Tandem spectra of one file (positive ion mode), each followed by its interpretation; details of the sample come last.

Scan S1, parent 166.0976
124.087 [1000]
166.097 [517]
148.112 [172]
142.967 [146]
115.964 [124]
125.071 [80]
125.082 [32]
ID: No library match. No confident formula. By mass alone: 125.071 C6H9N2O+, 124.087 C6H10N3+. Eluted at 7.8 min.

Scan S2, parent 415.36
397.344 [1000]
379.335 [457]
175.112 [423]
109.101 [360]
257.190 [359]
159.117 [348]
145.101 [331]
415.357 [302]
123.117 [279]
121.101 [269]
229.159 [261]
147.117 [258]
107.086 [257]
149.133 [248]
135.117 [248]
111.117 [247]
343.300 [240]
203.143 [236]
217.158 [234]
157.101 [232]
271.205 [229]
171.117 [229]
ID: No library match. No confident formula. By mass alone: 171.117 C13H15+, 159.117 C12H15+, 157.101 C12H13+, 149.133 C11H17+, 147.117 C11H15+, 145.101 C11H13+, 135.117 C10H15+, 123.117 C9H15+, 121.101 C9H13+, 111.117 C8H15+, 109.101 C8H13+, 107.086 C8H11+. Eluted at 7.8 min.

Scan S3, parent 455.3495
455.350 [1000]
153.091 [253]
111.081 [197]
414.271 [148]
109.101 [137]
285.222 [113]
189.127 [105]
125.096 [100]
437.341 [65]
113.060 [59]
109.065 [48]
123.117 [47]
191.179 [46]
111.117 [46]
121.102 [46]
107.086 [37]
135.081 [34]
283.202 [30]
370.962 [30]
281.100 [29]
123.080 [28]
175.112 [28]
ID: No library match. No confident formula. By mass alone: 135.081 C9H11O+, 125.096 C8H13O+, 123.117 C9H15+, 121.102 C9H13+, 113.060 C6H9O2+, 111.117 C8H15+, 111.081 C7H11O+, 109.101 C8H13+, 109.065 C7H9O+, 107.086 C8H11+. Eluted at 7.7 min.

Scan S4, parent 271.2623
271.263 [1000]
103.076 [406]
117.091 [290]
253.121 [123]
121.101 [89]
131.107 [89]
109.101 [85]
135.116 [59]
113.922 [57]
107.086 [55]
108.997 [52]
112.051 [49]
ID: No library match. No confident formula. By mass alone: 131.107 C7H15O2+, 117.091 C6H13O2+, 103.076 C5H11O2+. Eluted at 7.8 min.

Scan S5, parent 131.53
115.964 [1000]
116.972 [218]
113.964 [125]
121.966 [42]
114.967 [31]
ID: Reads as inorganic or metal-containing ion. Eluted at 7.7 min.

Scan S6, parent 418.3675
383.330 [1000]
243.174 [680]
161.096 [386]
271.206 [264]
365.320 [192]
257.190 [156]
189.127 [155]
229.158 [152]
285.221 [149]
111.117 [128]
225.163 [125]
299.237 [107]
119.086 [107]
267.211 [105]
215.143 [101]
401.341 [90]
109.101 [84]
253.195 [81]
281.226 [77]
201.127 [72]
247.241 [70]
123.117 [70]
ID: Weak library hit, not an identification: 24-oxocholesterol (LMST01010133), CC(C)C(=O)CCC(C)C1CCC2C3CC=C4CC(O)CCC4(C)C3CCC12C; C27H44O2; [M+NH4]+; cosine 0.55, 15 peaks. No confident formula. By mass alone: 123.117 C9H15+, 119.086 C9H11+, 111.117 C8H15+, 109.101 C8H13+. Eluted at 7.8 min.

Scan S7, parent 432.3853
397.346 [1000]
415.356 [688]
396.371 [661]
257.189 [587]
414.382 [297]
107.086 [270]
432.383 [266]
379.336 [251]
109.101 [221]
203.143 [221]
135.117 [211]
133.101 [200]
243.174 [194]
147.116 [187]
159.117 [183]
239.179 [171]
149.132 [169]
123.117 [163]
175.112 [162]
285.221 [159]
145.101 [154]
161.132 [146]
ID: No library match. No confident formula. By mass alone: 161.132 C12H17+, 159.117 C12H15+, 149.132 C11H17+, 147.116 C11H15+, 145.101 C11H13+, 135.117 C10H15+, 133.101 C10H13+, 123.117 C9H15+, 109.101 C8H13+, 107.086 C8H11+. Eluted at 7.8 min.

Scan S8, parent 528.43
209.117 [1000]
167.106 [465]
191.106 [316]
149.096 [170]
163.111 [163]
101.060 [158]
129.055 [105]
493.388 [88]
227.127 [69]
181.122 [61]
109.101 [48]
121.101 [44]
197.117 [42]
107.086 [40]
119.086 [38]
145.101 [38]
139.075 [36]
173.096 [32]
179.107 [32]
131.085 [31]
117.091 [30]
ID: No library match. No confident formula. By mass alone: 163.111 C11H15O+, 149.096 C10H13O+, 129.055 C6H9O3+, 101.060 C5H9O2+. Eluted at 7.8 min.

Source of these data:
The study covers: Homo sapiens, Felis catus
Acquired on: qExactive
Preparation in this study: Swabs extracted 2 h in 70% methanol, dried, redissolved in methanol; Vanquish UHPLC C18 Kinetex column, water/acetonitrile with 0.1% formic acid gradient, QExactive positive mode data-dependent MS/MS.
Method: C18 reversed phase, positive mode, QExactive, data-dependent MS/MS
Extract: 70% methanol swab extract
Data set: Fermentation Festival Samples GNPS
Keywords: Fermentation
